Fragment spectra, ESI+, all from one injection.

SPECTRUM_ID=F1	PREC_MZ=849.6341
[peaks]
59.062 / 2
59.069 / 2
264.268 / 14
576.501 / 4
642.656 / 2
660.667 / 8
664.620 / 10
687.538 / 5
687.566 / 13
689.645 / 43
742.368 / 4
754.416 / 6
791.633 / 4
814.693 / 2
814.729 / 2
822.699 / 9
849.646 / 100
Tentative composition C48H91NaO8P+. Another ion of the same compound would help confirm this. Retention time: 8.9 min.

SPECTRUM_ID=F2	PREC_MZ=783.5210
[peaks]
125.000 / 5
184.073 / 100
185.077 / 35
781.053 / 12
Probably PC 34:6;O, C42H72NO9P, as [M+NH4]+. Retention time: 6.2 min.

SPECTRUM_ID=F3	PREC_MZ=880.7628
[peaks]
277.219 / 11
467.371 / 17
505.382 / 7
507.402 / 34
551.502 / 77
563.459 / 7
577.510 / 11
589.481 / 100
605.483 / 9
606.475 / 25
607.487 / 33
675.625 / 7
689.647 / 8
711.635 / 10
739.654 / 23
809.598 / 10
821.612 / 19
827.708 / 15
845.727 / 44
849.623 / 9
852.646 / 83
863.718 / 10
Composition C53H102NO8+; not identified further. Retention time: 8.9 min.

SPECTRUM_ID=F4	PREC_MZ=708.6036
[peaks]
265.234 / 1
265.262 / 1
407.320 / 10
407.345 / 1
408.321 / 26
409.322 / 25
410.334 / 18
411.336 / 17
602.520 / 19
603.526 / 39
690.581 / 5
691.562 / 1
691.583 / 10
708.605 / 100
Tentative composition C43H80NO6+. The selected precursor is its M+2 isotope peak. Retention time: 8.7 min.

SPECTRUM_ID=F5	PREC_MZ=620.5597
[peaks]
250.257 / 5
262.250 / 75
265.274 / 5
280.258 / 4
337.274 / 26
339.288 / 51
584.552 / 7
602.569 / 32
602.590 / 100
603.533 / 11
Composition C39H74NO4+; not identified further. Some main peaks are unassigned, so the spectrum may be mixed. Retention time: 8.2 min.

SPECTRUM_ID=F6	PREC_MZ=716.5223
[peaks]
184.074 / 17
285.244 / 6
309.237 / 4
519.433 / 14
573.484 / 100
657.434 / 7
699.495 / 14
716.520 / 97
Formula candidates: C39H75NO8P+ (92% of fragment height). Retention time: 5.5 min.

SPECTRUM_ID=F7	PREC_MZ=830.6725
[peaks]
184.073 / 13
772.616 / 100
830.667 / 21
Tentative composition C47H94N2O7P+. The selected precursor is its M+1 isotope peak. Retention time: 7.1 min.

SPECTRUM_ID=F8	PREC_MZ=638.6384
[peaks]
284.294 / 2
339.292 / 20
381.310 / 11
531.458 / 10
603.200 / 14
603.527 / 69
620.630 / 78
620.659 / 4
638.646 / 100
Composition C41H84NO3+; not identified further. This scan alone may not settle the call. Retention time: 9.0 min.

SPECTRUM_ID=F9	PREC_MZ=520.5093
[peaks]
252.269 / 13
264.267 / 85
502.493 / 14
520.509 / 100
Tentatively the lipid Cer 34:1;O2 (C34H67NO3, [M+H-H2O]+). Retention time: 7.0 min.

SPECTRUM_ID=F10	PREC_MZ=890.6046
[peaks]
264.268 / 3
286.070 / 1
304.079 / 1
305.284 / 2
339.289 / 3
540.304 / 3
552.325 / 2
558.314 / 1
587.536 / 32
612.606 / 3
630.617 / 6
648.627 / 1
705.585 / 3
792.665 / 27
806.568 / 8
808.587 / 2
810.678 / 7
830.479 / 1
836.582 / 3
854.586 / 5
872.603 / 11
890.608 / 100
Mass differences fit H2O to 872.603, 2 H2O to 854.586. Retention time: 6.8 min.

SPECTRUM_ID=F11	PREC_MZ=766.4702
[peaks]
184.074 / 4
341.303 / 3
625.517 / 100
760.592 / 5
Tentative composition C43H70NNaO7P+. Another ion of the same compound would help confirm this. Retention time: 6.7 min.

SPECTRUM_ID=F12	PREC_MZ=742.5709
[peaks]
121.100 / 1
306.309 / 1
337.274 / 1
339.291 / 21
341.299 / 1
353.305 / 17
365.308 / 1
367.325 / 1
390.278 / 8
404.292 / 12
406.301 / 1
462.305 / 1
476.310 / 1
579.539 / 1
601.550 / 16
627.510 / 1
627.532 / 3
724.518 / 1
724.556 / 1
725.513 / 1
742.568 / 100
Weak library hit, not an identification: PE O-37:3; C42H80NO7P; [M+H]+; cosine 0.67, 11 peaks. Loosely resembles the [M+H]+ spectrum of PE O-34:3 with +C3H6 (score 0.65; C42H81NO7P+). Formula candidates: C40H82NNaO7P+ (85% of fragment height). Retention time: 7.6 min.

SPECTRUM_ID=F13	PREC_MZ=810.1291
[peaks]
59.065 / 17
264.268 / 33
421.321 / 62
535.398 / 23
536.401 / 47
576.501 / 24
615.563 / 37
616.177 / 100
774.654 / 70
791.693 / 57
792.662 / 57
Tentative composition C23H39N7O17P3S+. Retention time: 8.4 min.

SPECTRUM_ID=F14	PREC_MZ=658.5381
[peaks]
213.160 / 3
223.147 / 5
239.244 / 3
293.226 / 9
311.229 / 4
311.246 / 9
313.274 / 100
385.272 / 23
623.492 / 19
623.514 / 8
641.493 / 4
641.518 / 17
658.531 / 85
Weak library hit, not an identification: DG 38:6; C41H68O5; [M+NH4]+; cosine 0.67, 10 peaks. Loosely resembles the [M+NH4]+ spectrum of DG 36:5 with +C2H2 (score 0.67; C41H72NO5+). Mass differences fit NH3 to 641.518. Retention time: 7.6 min.

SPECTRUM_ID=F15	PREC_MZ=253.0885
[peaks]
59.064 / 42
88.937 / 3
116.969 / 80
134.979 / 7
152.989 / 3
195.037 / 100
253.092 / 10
Tentative composition C9H17O8+. Possibly formed in the source. Some main peaks are unassigned, so the spectrum may be mixed. Retention time: 9.0 min.

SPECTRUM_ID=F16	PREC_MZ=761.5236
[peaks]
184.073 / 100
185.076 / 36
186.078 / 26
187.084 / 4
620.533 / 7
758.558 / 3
Tentative composition C44H75NO7P+. The selected precursor is its M+1 isotope peak. Retention time: 6.3 min.

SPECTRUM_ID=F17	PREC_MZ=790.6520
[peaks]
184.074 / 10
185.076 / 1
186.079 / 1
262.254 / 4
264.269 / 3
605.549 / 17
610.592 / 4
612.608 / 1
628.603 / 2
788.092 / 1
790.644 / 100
Mass differences fit C6H10O5 to 628.603, C6H12O6 to 610.592. Retention time: 7.6 min.

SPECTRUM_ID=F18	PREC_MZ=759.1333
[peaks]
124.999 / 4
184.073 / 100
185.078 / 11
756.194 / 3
Formula candidates: C32H32NaO20+ (74% of fragment height). Retention time: 6.7 min.

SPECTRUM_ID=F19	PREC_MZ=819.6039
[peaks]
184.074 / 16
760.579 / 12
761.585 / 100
Probably PC O-40:7, C48H84NO7P, as [M+H]+. The selected precursor is its M+1 isotope peak. Retention time: 6.6 min.

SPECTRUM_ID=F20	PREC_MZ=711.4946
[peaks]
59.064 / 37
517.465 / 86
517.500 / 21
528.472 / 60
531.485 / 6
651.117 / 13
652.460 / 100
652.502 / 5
Tentative composition C42H67N2O7+. Another ion of the same compound would help confirm this. Retention time: 5.5 min.

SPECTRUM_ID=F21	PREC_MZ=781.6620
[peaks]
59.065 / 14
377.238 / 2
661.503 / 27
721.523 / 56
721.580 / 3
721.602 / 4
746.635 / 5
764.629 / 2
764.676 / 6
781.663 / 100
Tentative composition C46H89N2O7+. Another ion of the same compound would help confirm this. Retention time: 8.5 min.

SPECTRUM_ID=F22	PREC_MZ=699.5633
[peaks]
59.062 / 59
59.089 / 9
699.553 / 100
Composition C43H75N2O5+; not identified further. Another ion of the same compound would help confirm this. Retention time: 7.6 min.

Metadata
Sample origin: Mus musculus
This injection: material: Sciatic Nerve; health: diabetic; genotype: db/db diabetic; method: positive ion mode
Project: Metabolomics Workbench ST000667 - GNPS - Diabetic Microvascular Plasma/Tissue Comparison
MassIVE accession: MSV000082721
